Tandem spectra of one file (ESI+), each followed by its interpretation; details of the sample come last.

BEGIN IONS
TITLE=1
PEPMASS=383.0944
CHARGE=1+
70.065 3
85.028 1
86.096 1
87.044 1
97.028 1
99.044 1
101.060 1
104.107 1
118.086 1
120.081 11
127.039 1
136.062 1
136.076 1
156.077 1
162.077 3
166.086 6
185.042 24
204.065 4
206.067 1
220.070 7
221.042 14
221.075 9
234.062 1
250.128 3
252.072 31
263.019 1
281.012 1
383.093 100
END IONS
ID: Mass differences fit C6H10O5 to 221.042. By mass alone: 162.077 C7H8N5+, 120.081 C8H10N+, 70.065 C4H8N+. No confident formula. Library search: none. RT = 0.5 min

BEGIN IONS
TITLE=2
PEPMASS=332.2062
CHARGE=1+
60.056 1
70.065 5
72.081 4
85.028 1
86.096 14
105.033 8 C7H5O+
113.060 4 C6H9O2+
116.070 4
123.044 1
136.062 14
137.060 8 C8H9O2+
139.039 4
148.060 1
149.059 100 C9H9O2+
150.063 7
157.133 3
167.070 6 C9H11O3+
171.065 5 C8H11O4+
175.119 1
179.070 1
188.925 2
201.076 2
216.088 15
220.005 1
287.111 1
296.159 1
308.899 1
332.209 5 C16H30NO6+ (precursor)
END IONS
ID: C16H30NO6+; most likely C16H26O6 as [M+NH4]+. No structure assigned. This scan alone may not settle the call. RT = 0.5 min

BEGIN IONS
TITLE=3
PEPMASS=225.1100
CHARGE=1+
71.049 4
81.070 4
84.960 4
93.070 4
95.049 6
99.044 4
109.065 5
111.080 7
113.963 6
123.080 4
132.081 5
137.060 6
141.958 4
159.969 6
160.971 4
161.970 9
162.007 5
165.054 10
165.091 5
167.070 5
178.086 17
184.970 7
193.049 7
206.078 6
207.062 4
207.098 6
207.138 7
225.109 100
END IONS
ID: Ion formula probably C10H18NaO4+. This scan alone may not settle the call. RT = 0.5 min

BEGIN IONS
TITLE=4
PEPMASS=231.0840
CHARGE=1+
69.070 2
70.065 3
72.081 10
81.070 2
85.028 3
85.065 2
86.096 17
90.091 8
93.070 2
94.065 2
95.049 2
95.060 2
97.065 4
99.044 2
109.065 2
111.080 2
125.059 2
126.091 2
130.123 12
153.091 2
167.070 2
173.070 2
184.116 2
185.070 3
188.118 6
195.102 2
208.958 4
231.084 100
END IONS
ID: By mass alone: 126.091 C7H12NO+, 125.059 C7H9O2+, 95.060 C5H7N2+, 95.049 C6H7O+, 94.065 C6H8N+, 93.070 C7H9+, 85.065 C5H9O+, 81.070 C6H9+, 72.081 C4H10N+, 70.065 C4H8N+, 69.070 C5H9+. No confident formula. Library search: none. RT = 0.5 min

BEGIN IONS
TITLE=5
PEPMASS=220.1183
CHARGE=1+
57.034 12 C3H5O+
60.045 45 C2H6NO+
82.065 10 C5H8N+
85.065 30 C5H9O+
86.096 27 C5H12N+
87.044 17 C4H7O2+
90.055 50 C3H8NO2+
94.065 19 C6H8N+
95.060 50
113.060 16 C6H9O2+
125.060 14 C7H9O2+
132.102 39 C6H14NO2+
139.075 16 C8H11O2+
141.054 10 C7H9O3+
143.070 15 C7H11O3+
146.060 14
149.060 14 C9H9O2+
167.070 21 C9H11O3+
173.128 22
174.077 40
174.985 11
175.088 11
176.118 92
184.096 11 C9H14NO3+
185.081 66 C9H13O4+
202.107 17 C9H16NO4+
203.091 20 C9H15O5+
220.118 100 C9H18NO5+ (precursor)
END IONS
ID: Composition C9H18NO5+; not identified further. RT = 0.6 min

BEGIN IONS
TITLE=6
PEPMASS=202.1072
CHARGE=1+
71.049 12 C4H7O+ (piece *CCC(C)=O)
81.070 13 C6H9+
86.060 98 C4H8NO+
86.096 20 C5H12N+
87.044 30 C4H7O2+ (piece *CCCC(=O)O)
95.049 11 C6H7O+
95.086 10 C7H11+
97.065 11 C6H9O+
98.060 15 C5H8NO+
99.044 100 C5H7O2+ (piece *C(=O)CCC(C)=O)
101.059 11 C5H9O2+ (piece *C(=O)CCC(C)=O)
102.091 19 C5H12NO+
104.070 26 C4H10NO2+ (piece *NCCCC(=O)O)
109.065 10 C7H9O+
116.107 12 C6H14NO+
125.060 13 C7H9O2+
132.102 20 C6H14NO2+
139.075 9 C8H11O2+
141.054 10 C7H9O3+
156.138 66
166.085 16 C9H12NO2+
167.070 20 C9H11O3+
169.049 12
183.101 11
184.096 43 C9H14NO3+
184.133 71
185.081 14 C9H13O4+
202.107 15 C9H16NO4+ (precursor)
END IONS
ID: [M+H]+ of C9H15NO4, probably 4-(4-oxopentanoylamino)butanoic acid, CC(=O)CCC(=O)NCCCC(=O)O. RT = 0.6 min.
Chance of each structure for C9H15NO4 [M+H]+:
  0.72 4-(4-oxopentanoylamino)butanoic acid, CC(=O)CCC(=O)NCCCC(=O)O
  0.28 none of these

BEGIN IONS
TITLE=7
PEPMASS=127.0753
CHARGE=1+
53.039 9 C4H5+
55.018 7 C3H3O+
55.055 6 C4H7+
57.034 9 C3H5O+
58.065 33
67.054 9 C5H7+
69.034 7 C4H5O+
69.070 4 C5H9+
71.049 22 C4H7O+
79.054 13 C6H7+
81.033 39 C5H5O+
81.070 79 C6H9+
82.065 23
83.049 77 C5H7O+
84.044 8
85.028 50 C4H5O2+
85.065 22 C5H9O+
86.060 7
97.065 5 C6H9O+
99.044 10 C5H7O2+
99.080 22 C6H11O+
100.076 27
109.028 100
109.065 32 C7H9O+
109.101 7
110.032 5
110.060 7
127.075 54 C7H11O2+ (precursor)
END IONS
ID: C7H11O2+; most likely C7H10O2 as [M+H]+. No structure assigned. RT = 0.6 min

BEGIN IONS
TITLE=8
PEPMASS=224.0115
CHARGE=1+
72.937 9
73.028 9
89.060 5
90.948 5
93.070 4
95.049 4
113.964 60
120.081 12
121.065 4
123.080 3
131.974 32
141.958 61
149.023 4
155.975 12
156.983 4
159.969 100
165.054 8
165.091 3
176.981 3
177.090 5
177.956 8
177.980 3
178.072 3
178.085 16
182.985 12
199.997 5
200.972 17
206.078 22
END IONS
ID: Reads as iron adduct ion (FeC7H10N3O2+). RT = 0.6 min

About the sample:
Source given for the study: built environment
Acquired on: Q Exactive
Preparation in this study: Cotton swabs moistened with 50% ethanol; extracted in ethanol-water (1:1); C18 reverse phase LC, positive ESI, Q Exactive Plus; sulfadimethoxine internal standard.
Surface location: garbage_can
Method: C18 positive ESI Q Exactive Plus
Material: metal surface swab
Setting: office building
Extract: 50% ethanol
Data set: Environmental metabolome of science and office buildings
